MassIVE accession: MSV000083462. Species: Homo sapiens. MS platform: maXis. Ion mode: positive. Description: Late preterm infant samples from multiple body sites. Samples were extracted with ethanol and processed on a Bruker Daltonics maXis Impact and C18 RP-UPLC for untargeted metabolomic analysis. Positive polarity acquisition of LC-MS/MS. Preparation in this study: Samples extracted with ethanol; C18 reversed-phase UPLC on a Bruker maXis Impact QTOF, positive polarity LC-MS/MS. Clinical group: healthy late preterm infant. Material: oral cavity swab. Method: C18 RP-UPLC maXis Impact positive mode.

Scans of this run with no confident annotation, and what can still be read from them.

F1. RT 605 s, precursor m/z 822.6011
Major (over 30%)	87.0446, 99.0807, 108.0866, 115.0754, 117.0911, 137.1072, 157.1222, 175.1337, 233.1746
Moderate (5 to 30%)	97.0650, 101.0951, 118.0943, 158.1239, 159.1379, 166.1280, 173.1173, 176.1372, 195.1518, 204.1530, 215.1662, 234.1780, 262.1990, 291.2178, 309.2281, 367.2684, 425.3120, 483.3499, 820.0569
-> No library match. No confident formula. Fragments with one fitting formula: 137.1072 C8H13N2+, 87.0446 C4H7O2+.

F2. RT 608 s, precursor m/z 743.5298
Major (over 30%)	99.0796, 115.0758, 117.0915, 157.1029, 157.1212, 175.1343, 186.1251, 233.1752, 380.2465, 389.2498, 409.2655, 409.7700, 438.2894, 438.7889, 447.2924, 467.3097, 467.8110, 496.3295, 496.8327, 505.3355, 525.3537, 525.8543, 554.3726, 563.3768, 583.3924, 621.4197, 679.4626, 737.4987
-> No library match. No confident formula. Fragments with one fitting formula: 117.0915 C6H13O2+.

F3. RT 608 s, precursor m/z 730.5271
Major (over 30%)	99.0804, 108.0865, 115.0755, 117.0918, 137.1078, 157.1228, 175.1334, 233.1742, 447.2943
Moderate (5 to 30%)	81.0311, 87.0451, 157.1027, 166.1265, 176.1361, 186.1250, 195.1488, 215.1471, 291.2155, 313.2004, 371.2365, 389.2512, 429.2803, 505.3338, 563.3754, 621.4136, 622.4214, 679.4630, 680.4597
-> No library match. No confident formula. Fragments with one fitting formula: 137.1078 C8H13N2+, 117.0918 C6H13O2+, 87.0451 C4H7O2+.

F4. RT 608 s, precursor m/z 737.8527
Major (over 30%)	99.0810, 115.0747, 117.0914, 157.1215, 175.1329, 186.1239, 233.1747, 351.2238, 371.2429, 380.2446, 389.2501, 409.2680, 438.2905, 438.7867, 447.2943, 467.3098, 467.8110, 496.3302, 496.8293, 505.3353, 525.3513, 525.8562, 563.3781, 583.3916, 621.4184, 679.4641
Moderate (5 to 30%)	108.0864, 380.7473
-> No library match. No confident formula. Fragments with one fitting formula: 99.0810 C6H11O+.

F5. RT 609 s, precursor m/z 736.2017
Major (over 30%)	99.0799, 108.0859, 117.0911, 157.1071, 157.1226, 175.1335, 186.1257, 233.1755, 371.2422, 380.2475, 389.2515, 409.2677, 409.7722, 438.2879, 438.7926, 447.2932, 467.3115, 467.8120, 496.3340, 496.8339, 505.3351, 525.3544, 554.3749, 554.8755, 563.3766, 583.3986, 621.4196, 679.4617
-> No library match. No confident formula.

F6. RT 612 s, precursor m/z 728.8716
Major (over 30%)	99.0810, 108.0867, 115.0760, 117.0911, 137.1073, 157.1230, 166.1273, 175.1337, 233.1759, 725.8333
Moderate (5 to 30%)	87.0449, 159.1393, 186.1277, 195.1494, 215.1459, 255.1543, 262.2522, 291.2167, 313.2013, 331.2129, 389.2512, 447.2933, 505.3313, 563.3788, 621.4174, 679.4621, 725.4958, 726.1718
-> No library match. No confident formula. Fragments with one fitting formula: 159.1393 C9H19O2+, 157.1230 C9H17O2+, 137.1073 C8H13N2+, 115.0760 C6H11O2+, 99.0810 C6H11O+, 87.0449 C4H7O2+.

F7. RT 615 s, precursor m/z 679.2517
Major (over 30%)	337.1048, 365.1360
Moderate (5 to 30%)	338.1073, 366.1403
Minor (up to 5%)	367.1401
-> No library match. Ranked ion formulas (unconfirmed): C33H44O13P+, score 0.21; C38H40NaO10+, score 0.08.

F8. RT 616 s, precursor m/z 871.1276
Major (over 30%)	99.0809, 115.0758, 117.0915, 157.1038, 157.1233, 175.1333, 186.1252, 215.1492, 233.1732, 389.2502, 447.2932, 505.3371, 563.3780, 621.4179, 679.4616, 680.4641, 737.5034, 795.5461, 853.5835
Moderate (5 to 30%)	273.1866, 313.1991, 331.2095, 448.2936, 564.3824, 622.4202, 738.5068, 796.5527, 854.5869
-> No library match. No confident formula. Fragments with one fitting formula: 157.1233 C9H17O2+, 117.0915 C6H13O2+, 115.0758 C6H11O2+, 99.0809 C6H11O+.

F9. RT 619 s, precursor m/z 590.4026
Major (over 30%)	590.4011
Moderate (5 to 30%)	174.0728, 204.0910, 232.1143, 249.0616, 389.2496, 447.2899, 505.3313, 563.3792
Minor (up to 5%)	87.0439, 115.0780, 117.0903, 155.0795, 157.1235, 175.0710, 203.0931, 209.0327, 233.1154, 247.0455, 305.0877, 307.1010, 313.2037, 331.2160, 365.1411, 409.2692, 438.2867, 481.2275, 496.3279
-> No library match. No confident formula. Fragments with one fitting formula: 157.1235 C9H17O2+, 87.0439 C4H7O2+.

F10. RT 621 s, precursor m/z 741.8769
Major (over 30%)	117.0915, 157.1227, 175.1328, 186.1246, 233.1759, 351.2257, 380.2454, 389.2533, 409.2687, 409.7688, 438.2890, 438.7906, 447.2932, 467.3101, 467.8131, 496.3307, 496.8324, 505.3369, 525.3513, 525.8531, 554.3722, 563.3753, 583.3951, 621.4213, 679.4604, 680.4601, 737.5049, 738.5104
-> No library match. No confident formula. Fragments with one fitting formula: 117.0915 C6H13O2+.

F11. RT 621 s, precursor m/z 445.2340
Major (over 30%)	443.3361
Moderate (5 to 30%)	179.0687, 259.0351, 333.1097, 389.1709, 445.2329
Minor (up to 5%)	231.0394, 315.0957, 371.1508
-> Tentative composition C20H39NaO7P+. Much of the strong signal is not assigned to this ion.

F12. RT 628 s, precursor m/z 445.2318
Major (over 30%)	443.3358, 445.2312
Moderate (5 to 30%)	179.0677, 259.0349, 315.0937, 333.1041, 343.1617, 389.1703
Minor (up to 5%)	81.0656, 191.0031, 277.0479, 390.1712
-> The ion is C20H39NaO7P+. This ion alone may not settle the call. Much of the strong signal is not assigned to this ion.

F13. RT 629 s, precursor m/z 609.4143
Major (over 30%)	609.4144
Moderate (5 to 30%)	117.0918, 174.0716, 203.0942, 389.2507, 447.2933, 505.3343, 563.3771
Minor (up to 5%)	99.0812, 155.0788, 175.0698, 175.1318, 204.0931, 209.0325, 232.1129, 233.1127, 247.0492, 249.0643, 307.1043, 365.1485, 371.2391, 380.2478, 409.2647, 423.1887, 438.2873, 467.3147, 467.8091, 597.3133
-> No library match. No confident formula. Fragments with one fitting formula: 117.0918 C6H13O2+, 99.0812 C6H11O+.

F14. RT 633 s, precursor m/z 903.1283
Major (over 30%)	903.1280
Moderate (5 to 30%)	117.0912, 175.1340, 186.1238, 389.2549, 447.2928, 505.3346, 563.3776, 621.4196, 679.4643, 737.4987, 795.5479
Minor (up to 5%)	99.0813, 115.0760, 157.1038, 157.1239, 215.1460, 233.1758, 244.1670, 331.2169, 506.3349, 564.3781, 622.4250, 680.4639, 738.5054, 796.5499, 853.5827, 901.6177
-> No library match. No confident formula. Fragments with one fitting formula: 115.0760 C6H11O2+, 99.0813 C6H11O+.

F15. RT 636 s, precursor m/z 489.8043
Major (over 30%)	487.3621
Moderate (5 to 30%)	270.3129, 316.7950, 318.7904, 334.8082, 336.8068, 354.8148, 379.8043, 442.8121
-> Reads as inorganic or metal-containing ion. Estimated probability 0.80.
